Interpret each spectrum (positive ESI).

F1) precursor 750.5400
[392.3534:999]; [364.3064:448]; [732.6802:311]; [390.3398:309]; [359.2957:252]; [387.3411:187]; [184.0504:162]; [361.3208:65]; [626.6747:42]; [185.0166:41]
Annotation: Best ion formula, uncertain: C43H77NO7P+. Eluted at 57.0 min.
Fragment ions: m/z 392.3534 C25H46NO2+; m/z 359.2957 C24H39O2+; m/z 184.0504 C12H8O2+•

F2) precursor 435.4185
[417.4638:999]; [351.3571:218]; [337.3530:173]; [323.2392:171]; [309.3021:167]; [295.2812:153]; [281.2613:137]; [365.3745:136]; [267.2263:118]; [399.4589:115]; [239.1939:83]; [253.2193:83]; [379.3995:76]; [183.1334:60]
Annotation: Composition C29H55O2+; not identified further. A better scan would help confirm this. Much of the strong signal is not assigned to this ion. Eluted at 52.2 min.

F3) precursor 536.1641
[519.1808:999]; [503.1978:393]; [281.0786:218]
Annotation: Reads as siloxane background ion. A better scan would help confirm this. Eluted at 55.8 min.

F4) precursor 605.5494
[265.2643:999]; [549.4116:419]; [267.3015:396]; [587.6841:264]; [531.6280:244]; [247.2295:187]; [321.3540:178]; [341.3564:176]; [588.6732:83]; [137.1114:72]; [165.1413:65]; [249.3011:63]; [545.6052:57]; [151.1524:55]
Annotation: Composition C39H73O4+; not identified further. A better scan would help confirm this. Eluted at 53.9 min.

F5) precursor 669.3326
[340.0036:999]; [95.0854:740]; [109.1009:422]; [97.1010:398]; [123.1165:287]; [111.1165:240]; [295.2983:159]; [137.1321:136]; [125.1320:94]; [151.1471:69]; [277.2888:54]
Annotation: Low-mass fragments fit 151.1471 C11H19+, 137.1321 C10H17+, 125.1320 C9H17+, 123.1165 C9H15+, 111.1165 C8H15+, 109.1009 C8H13+, 97.1010 C7H13+, 95.0854 C7H11+. Eluted at 56.2 min.

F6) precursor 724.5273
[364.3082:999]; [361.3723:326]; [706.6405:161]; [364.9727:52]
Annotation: Composition C41H75NO7P+; not identified further. Class: Glycerophospholipids. A better scan would help confirm this. Eluted at 55.3 min.

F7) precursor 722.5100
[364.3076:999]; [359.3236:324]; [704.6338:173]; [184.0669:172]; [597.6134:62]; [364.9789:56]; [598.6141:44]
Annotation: Composition C41H73NO7P+; not identified further. Class: Glycerophospholipids. A better scan would help confirm this. Eluted at 53.4 min.

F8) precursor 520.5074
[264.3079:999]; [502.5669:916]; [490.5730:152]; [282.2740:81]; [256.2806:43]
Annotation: Composition C34H66NO2+; not identified further. A better scan would help confirm this. Much of the strong signal is not assigned to this ion. Eluted at 56.0 min.

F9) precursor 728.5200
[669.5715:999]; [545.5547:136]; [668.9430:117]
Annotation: Composition C38H76NNaO8P+; not identified further. A better scan would help confirm this. Much of the strong signal is not assigned to this ion. Eluted at 51.8 min.

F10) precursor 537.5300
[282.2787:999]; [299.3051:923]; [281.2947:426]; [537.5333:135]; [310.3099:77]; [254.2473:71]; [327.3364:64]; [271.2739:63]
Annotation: Ion C34H69N2O2+, likely [M+H]+ of C34H68N2O2; structure open. Class: Fatty Acyls. Eluted at 57.2 min.
Fragment ions: m/z 537.5333 C34H69N2O2+ (precursor); m/z 327.3364 C20H43N2O+; m/z 310.3099 C20H40NO+; m/z 299.3051 C18H39N2O+; m/z 282.2787 C18H36NO+; m/z 281.2947 C18H37N2+; m/z 271.2739 C16H35N2O+; m/z 254.2473 C16H32NO+
Candidates for C34H68N2O2 [M+H]+, with the chance of each: N-[2-(hexadecanoylamino)ethyl]hexadecanamide, CCCCCCCCCCCCCCCC(=O)NCCNC(=O)CCCCCCCCCCCCCCC, p=0.30; CCCCCCCCCCCCCCCCCC(=O)NCCNC(=O)CCCCCCCCCCCCC (in silico), p=0.04; none of these, p=0.66

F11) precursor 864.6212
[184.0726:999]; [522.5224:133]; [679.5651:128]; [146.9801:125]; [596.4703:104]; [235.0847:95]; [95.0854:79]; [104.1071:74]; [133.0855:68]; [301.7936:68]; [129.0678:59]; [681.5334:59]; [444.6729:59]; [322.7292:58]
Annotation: Low-mass fragments fit 104.1071 C5H14NO+, 95.0854 C7H11+. Eluted at 52.1 min.

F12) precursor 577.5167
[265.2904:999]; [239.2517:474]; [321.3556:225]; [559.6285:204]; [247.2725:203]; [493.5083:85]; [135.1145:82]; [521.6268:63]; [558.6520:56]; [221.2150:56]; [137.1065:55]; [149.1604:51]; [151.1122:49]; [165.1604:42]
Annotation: Composition C37H69O4+; not identified further. A better scan would help confirm this. Eluted at 56.1 min.

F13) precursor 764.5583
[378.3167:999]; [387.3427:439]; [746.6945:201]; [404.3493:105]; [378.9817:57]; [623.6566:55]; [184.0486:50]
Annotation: Composition C44H79NO7P+; not identified further. Class: Glycerophospholipids. A better scan would help confirm this. Eluted at 57.3 min.
Fragment ions: m/z 378.3167 C27H40N+

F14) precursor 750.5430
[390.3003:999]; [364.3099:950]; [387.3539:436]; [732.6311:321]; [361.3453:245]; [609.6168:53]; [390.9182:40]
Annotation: Composition C43H77NO7P+; not identified further. Class: Glycerophospholipids. A better scan would help confirm this. Eluted at 56.0 min.
Fragment ions: m/z 390.3003 C24H40NO3+; m/z 361.3453 C25H45O+

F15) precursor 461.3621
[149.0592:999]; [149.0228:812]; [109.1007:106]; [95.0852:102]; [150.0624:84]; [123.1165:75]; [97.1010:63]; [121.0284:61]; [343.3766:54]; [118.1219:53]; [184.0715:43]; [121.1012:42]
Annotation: Best ion formula, uncertain: C29H49O4+. This spectrum alone may not be enough to confirm it. Eluted at 54.5 min.
Fragment ions: m/z 149.0592 C9H9O2+; m/z 149.0228 C8H5O3+; m/z 123.1165 C9H15+; m/z 121.1012 C9H13+; m/z 121.0284 C7H5O2+; m/z 109.1007 C8H13+; m/z 97.1010 C7H13+; m/z 95.0852 C7H11+

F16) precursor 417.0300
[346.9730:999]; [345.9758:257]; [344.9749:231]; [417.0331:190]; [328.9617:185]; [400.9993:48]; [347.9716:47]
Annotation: Reads as inorganic or metal-containing ion. Eluted at 55.0 min.

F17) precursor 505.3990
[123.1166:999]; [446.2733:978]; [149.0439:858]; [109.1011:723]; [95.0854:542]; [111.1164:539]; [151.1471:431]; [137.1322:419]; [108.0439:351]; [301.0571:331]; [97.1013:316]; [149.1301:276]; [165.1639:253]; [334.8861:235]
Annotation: Low-mass fragments fit 165.1639 C12H21+, 151.1471 C11H19+, 137.1322 C10H17+, 123.1166 C9H15+, 111.1164 C8H15+, 109.1011 C8H13+, 97.1013 C7H13+, 95.0854 C7H11+. Eluted at 56.5 min.

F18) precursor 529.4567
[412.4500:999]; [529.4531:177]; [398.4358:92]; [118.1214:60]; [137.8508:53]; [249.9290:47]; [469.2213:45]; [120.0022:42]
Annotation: Tentative formulas, best first: C30H61N2O5+ (score 0.25, explains 64%). Low-mass fragments fit 118.1214 C6H16NO+. Eluted at 52.7 min.

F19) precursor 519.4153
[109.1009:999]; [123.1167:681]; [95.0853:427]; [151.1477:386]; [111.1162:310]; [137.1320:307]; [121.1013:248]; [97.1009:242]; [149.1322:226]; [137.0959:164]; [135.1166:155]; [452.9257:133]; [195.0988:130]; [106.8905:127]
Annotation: Low-mass fragments fit 151.1477 C11H19+, 149.1322 C11H17+, 137.1320 C10H17+, 135.1166 C10H15+, 123.1167 C9H15+, 121.1013 C9H13+, 111.1162 C8H15+, 109.1009 C8H13+, 97.1009 C7H13+, 95.0853 C7H11+. Eluted at 51.8 min.

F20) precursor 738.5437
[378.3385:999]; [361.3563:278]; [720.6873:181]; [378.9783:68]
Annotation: Composition C42H77NO7P+; not identified further. Class: Glycerophospholipids. A better scan would help confirm this. Eluted at 57.0 min.

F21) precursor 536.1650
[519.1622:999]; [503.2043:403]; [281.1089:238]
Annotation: Reads as siloxane background ion. A better scan would help confirm this. Eluted at 54.8 min.

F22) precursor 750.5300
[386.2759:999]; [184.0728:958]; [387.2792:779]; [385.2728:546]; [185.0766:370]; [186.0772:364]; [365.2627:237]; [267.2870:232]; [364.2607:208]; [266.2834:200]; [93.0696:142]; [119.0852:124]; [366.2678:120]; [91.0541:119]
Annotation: Low-mass fragments fit 119.0852 C9H11+, 93.0696 C7H9+, 91.0541 C7H7+. Eluted at 54.9 min.

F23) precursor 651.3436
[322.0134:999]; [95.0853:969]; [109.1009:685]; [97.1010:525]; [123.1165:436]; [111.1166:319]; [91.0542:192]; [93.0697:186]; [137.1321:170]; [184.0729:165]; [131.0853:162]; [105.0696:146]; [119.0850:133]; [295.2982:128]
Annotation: Low-mass fragments fit 137.1321 C10H17+, 131.0853 C10H11+, 123.1165 C9H15+, 119.0850 C9H11+, 111.1166 C8H15+, 109.1009 C8H13+, 105.0696 C8H9+, 97.1010 C7H13+, 95.0853 C7H11+, 93.0697 C7H9+, 91.0542 C7H7+. Commonly read as 91.0542 (benzyl or tropylium), though other structures fit. Eluted at 51.7 min.

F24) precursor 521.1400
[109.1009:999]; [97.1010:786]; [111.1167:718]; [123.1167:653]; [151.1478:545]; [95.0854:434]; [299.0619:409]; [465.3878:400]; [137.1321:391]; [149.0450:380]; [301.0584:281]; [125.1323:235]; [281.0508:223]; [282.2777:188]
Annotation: Low-mass fragments fit 151.1478 C11H19+, 137.1321 C10H17+, 125.1323 C9H17+, 123.1167 C9H15+, 111.1167 C8H15+, 109.1009 C8H13+, 97.1010 C7H13+, 95.0854 C7H11+. Eluted at 55.1 min.

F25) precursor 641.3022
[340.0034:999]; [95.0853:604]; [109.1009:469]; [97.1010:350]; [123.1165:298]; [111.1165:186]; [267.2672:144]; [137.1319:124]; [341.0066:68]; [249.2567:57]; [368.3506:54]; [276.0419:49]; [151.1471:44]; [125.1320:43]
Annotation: Low-mass fragments fit 137.1319 C10H17+, 123.1165 C9H15+, 111.1165 C8H15+, 109.1009 C8H13+, 97.1010 C7H13+, 95.0853 C7H11+. Eluted at 52.6 min.

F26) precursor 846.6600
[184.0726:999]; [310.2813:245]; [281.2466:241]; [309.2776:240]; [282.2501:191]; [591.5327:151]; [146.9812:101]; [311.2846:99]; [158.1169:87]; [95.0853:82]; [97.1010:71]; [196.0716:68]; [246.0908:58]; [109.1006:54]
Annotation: Low-mass fragments fit 109.1006 C8H13+, 97.1010 C7H13+, 95.0853 C7H11+. Eluted at 56.4 min.

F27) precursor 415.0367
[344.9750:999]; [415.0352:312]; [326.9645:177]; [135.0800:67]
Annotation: Reads as inorganic or metal-containing ion. A better scan would help confirm this. Eluted at 54.8 min.

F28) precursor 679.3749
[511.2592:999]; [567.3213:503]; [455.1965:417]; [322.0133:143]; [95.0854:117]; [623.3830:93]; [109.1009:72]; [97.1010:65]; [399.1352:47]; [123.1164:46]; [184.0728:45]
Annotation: Low-mass fragments fit 109.1009 C8H13+, 97.1010 C7H13+, 95.0854 C7H11+. Eluted at 55.4 min.

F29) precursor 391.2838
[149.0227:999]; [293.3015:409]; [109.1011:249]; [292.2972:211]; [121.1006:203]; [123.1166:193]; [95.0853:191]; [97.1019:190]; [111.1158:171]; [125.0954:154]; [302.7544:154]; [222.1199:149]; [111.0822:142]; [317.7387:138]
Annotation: Tentatively Dioctyl Phthalate, CCCCCCCCOC(=O)c1ccccc1C(=O)OCCCCCCCC or a related isomer (C24H38O4, [M+H]+). Eluted at 53.8 min.
Fragment ions: m/z 149.0227 C8H5O3+; m/z 125.0954 C8H13O+; m/z 123.1166 C9H15+; m/z 121.1006 C9H13+; m/z 111.1158 C8H15+; m/z 109.1011 C8H13+; m/z 97.1019 C7H13+; m/z 95.0853 C7H11+

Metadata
Source: Homo sapiens
Acquired on: LTQ Orbitrap Velos
Time: 0 h
Material: primary lung fibroblasts
Treatment: icMERS-CoV infection
Method: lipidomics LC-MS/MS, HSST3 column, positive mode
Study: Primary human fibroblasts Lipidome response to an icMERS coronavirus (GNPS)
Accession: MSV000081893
